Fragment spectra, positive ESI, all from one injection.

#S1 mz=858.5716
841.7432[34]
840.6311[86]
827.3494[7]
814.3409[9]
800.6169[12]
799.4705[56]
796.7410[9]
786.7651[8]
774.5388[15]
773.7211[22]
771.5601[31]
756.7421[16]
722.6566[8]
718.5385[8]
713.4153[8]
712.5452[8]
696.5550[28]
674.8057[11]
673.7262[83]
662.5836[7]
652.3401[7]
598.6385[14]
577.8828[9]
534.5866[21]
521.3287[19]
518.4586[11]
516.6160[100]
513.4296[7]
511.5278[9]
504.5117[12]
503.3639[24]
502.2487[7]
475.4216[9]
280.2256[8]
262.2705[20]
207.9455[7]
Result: Best ion formula, uncertain: C48H81N3O8P+. This ion alone may not settle the call. Retention time: 42.9 min.

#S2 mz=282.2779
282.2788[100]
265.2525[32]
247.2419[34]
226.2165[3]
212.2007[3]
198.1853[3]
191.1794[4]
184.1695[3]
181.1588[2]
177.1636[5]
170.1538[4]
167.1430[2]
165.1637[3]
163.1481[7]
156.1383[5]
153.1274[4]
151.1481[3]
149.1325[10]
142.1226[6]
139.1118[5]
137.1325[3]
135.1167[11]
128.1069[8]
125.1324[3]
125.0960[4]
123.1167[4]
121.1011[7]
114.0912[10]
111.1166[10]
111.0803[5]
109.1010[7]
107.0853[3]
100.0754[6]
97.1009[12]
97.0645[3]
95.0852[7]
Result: A weak lead: FA 18:1 amide, C18H35NO, [M+H]+. Retention time: 43.1 min.
Peak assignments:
- 282.2788 = C18H36NO+ precursor
- 265.2525 = C18H33O+
- 247.2419 = C18H31+
- 226.2165 = C14H28NO+
- 212.2007 = C13H26NO+
- 198.1853 = C12H24NO+
- 184.1695 = C11H22NO+
- 181.1588 = C12H21O+
- 170.1538 = C10H20NO+
- 167.1430 = C11H19O+
- 165.1637 = C12H21+
- 156.1383 = C9H18NO+
- 153.1274 = C10H17O+
- 151.1481 = C11H19+
- 149.1325 = C11H17+
- 142.1226 = C8H16NO+
- 139.1118 = C9H15O+
- 137.1325 = C10H17+
- 135.1167 = C10H15+
- 128.1069 = C7H14NO+
- 125.1324 = C9H17+
- 125.0960 = C8H13O+
- 123.1167 = C9H15+
- 121.1011 = C9H13+
- 114.0912 = C6H12NO+
- 111.1166 = C8H15+
- 111.0803 = C7H11O+
- 109.1010 = C8H13+
- 107.0853 = C8H11+
- 100.0754 = C5H10NO+
- 97.1009 = C7H13+
- 97.0645 = C6H9O+
- 95.0852 = C7H11+

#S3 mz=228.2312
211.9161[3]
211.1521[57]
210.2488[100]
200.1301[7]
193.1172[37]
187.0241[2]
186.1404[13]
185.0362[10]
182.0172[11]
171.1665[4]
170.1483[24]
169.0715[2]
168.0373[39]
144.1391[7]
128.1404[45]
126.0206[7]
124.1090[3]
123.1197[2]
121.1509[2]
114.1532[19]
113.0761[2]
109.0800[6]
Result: Best ion formula, uncertain: C14H30NO+. A better scan would help confirm this. Much of the strong signal is not assigned to this ion. Retention time: 43.3 min.

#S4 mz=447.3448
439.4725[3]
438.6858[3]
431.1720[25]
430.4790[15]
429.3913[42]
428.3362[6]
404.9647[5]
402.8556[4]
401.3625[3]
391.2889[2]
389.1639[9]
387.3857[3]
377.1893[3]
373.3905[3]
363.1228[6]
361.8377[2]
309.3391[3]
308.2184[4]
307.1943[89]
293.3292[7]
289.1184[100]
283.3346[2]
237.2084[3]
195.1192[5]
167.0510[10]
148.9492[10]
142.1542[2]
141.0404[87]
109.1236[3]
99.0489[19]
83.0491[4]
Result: Best ion formula, uncertain: C28H47O4+. Much of the strong signal is not assigned to this ion. Retention time: 43.1 min.

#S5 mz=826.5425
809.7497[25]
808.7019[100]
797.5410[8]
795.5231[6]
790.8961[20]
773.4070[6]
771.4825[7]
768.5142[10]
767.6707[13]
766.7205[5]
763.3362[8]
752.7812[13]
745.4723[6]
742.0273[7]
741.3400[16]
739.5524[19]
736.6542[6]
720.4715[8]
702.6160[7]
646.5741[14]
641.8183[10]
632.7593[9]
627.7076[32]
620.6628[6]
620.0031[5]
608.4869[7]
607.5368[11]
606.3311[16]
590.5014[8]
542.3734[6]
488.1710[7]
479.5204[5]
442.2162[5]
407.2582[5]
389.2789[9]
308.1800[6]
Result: Best ion formula, uncertain: C41H81NO13P+. This ion alone may not settle the call. Much of the strong signal is not assigned to this ion. Retention time: 42.9 min.

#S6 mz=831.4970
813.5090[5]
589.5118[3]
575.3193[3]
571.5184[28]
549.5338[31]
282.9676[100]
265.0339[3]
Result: Best ion formula, uncertain: C41H77NaO13P+. A better scan would help confirm this. Retention time: 42.9 min.

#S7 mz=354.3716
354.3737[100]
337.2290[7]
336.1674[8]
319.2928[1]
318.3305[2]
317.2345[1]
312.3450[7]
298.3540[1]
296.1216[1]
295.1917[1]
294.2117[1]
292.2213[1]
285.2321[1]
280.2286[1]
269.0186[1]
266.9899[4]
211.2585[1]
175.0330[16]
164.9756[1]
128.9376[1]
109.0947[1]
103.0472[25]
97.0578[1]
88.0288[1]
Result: Best ion formula, uncertain: C23H48NO+. A better scan would help confirm this. Retention time: 43.2 min.

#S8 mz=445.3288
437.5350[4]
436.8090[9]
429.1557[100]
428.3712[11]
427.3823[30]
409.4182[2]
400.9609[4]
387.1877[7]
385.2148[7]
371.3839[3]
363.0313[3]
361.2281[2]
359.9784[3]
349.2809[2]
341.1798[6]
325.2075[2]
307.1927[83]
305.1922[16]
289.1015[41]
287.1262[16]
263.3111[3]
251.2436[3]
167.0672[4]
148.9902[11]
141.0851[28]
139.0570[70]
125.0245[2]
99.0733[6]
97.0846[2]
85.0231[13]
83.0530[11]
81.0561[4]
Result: Best ion formula, uncertain: C28H45O4+. A better scan would help confirm this. Much of the strong signal is not assigned to this ion. Retention time: 43.0 min.

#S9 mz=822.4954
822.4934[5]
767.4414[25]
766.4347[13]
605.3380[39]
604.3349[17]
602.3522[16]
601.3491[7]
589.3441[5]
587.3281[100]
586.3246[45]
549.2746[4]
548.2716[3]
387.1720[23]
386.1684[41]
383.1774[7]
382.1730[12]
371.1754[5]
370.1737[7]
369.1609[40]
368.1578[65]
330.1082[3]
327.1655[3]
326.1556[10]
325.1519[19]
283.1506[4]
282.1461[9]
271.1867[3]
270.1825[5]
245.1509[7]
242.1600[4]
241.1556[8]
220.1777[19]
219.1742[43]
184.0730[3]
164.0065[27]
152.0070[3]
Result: C48H69N3NaO7+; most likely C48H69N3O7 as [M+Na]+. No structure assigned. A better scan would help confirm this. Retention time: 42.7 min.
Peak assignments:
- 822.4934 = C48H69N3NaO7+ precursor
- 387.1720 = C27H24NaO+
- 386.1684 = C18H25N3NaO5+
- 382.1730 = C19H25N3NaO4+
- 370.1737 = C18H25N3NaO4+
- 368.1578 = C18H23N3NaO4+
- 325.1519 = C17H22N2NaO3+
- 282.1461 = C16H21NNaO2+
- 270.1825 = C16H25NNaO+
- 245.1509 = C14H22NaO2+
- 241.1556 = C15H22NaO+
- 219.1742 = C15H23O+
- 164.0065 = C4H3N3NaO3+
Ranked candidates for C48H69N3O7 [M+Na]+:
- CC(C)(C)c1cc(Cn2c(=O)n(Cc3cc(C(C)(C)C)c(O)c(C(C)(C)C)c3)c(=O)n(Cc3cc(C(C)(C)C)c(O)c(C(C)(C)CO)c3)c2=O)cc(C(C)(C)C)c1O (in silico), p=0.05
- CC(C)(C)c1cc(Cn2c(=O)n(Cc3cc(C(C)(C)C)c(O)c(C(C)(C)C)c3)c(=O)n(C(O)c3cc(C(C)(C)C)c(O)c(C(C)(C)C)c3)c2=O)cc(C(C)(C)C)c1O (in silico), p=0.03
- CC(C)(C)c1cc(Cn2c(=O)n(Cc3cc(C(C)(C)C)c(O)c(C(C)(C)C)c3)c(=O)n(Cc3cc(C(C)(C)C)c(O)c(C(C)(C)C)c3O)c2=O)cc(C(C)(C)C)c1O (in silico), p=0.03
- something else, p=0.89

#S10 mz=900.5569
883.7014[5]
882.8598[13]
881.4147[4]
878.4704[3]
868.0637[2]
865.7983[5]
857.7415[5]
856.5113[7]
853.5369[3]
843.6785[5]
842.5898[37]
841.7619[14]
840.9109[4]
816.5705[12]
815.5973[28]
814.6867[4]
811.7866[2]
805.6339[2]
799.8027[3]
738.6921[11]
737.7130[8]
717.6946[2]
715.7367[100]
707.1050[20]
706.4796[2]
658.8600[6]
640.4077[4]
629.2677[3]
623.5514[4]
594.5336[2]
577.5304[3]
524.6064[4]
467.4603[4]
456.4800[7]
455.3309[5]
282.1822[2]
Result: Best ion formula, uncertain: C47H83NO13P+. This ion alone may not settle the call. Retention time: 43.3 min.

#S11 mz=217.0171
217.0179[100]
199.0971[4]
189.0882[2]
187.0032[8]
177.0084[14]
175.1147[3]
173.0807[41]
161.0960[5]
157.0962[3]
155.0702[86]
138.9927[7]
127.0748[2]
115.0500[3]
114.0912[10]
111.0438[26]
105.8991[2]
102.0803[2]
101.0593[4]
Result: Small ions: 111.0438 C6H7O2+. Retention time: 43.3 min.

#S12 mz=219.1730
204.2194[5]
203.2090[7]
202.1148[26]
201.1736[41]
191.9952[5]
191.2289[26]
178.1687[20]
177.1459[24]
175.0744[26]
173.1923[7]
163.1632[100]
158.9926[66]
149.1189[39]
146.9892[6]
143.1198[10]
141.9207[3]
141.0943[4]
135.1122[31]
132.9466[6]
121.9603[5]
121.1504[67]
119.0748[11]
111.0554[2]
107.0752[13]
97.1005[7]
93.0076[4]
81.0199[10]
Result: Small ions: 97.1005 C7H13+. Retention time: 42.9 min.

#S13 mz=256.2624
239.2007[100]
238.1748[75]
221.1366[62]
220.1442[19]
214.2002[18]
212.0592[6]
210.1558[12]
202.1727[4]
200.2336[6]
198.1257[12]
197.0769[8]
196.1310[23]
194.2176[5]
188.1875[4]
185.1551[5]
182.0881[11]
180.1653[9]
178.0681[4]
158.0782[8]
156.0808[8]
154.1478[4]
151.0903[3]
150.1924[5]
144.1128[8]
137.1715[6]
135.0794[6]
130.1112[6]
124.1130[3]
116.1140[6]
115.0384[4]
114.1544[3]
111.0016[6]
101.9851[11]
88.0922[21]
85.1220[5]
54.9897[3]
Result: Best ion formula, uncertain: C16H34NO+. Much of the strong signal is not assigned to this ion. Retention time: 43.2 min.

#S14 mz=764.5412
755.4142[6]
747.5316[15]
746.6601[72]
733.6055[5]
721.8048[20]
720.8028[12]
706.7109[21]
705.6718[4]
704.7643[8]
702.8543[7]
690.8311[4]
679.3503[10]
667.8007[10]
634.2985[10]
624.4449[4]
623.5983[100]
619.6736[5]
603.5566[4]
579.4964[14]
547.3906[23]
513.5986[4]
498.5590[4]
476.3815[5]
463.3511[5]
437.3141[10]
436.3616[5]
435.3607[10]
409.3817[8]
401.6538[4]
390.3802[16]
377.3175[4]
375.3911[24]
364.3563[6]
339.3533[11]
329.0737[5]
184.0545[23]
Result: Best ion formula, uncertain: C40H79NO10P+. A better scan would help confirm this. Much of the strong signal is not assigned to this ion. Retention time: 42.9 min.

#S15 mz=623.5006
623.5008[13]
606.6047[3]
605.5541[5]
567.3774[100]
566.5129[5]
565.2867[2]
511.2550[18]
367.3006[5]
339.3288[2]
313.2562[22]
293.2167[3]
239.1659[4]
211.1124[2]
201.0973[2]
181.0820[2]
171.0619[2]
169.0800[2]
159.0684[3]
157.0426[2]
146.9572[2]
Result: Ion formula C41H67O4+; adduct and structure open. A better scan would help confirm this. Much of the strong signal is not assigned to this ion. Retention time: 43.3 min.

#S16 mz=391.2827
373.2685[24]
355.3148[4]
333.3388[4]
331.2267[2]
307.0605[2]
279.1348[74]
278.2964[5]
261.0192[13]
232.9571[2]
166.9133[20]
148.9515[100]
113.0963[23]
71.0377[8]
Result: Best ion formula, uncertain: C24H39O4+. Much of the strong signal is not assigned to this ion. Retention time: 43.2 min.

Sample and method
Organism or sample type: Homo sapiens
Instrument: LTQ Orbitrap Velos
Preparation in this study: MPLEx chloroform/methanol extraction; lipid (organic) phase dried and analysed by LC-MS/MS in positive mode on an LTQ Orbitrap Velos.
This injection: material: Calu-3 2B4 cells; method: lipidomics, positive mode; treatment: MERS-CoV delta35 mutant infection; time: 3 hours
Study: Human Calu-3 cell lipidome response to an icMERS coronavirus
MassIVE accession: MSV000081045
